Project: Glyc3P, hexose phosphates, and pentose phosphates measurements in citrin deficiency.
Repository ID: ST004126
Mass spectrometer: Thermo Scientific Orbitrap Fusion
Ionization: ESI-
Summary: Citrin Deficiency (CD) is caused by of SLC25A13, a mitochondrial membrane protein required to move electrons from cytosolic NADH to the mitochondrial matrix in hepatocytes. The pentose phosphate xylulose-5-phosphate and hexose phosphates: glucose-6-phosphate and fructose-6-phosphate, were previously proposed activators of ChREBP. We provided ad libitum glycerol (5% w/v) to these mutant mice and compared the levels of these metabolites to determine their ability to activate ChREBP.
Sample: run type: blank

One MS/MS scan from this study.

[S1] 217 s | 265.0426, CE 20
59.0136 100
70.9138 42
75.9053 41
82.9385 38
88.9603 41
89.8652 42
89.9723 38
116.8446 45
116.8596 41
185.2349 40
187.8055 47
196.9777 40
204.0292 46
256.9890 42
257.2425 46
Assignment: Reads as inorganic or metal-containing ion.
